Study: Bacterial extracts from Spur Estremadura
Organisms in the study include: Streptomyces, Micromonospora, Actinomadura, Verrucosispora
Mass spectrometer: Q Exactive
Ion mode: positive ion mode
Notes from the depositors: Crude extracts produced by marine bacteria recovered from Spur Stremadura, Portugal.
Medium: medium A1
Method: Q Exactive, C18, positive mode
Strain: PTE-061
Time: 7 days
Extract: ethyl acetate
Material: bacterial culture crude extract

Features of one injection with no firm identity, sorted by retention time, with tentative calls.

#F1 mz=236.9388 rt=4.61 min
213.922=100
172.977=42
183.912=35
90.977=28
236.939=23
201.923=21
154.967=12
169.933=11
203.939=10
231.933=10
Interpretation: Reads as inorganic or metal-containing ion.

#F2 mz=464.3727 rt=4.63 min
149.023=100 (C8H5O3+)
198.076=75 (C9H12NO4+)
182.081=49 (C9H12NO3+)
85.102=48 (C6H13+)
376.193=26
446.253=23
447.196=19
252.123=14 (C13H18NO4+)
264.124=13
288.142=12
Interpretation: Tentative composition C28H50NO4+.
Ranked candidates for C28H46O4 [M+NH4]+: Didecyl phthalate, CCCCCCCCCCOC(=O)c1ccccc1C(=O)OCCCCCCCCCC: 0.16 | not listed: 0.84

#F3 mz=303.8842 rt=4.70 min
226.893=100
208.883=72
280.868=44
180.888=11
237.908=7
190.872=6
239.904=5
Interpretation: Reads as inorganic or metal-containing ion.

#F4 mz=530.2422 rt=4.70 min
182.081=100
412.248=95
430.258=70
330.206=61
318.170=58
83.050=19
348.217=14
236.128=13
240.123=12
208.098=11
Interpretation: Candidate ion formulas, none certain: C25H40NO9S+ (97% of fragment height). If C25H40NO9S+: fragment formulas: 430.258 C25H36NO5+, 348.217 C20H30NO4+, 330.206 C20H28NO3+, 318.170 C18H24NO4+, 240.123 C12H18NO4+, 236.128 C13H18NO3+, 208.098 C11H14NO3+, 182.081 C9H12NO3+, 83.050 C5H7O+. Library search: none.

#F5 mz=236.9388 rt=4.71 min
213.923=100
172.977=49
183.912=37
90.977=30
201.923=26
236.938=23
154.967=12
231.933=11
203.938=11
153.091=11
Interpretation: Reads as inorganic or metal-containing ion.

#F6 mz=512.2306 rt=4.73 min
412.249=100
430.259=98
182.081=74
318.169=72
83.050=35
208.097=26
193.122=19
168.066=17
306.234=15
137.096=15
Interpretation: Small ions: 168.066 C8H10NO3+, 137.096 C9H13O+, 83.050 C5H7O+. Candidate ion formulas, none certain: C25H38NO8S+ (94% of fragment height). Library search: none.

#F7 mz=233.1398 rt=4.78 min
112.087=100 (C5H10N3+)
173.071=61 (C10H9N2O+)
233.140=37 (C12H17N4O+ (precursor))
105.034=5 (C7H5O+)
88.022=5
Interpretation: Tentative composition C12H17N4O+.

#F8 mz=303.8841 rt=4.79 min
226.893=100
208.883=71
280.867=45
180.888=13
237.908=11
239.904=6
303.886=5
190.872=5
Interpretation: Reads as inorganic or metal-containing ion.
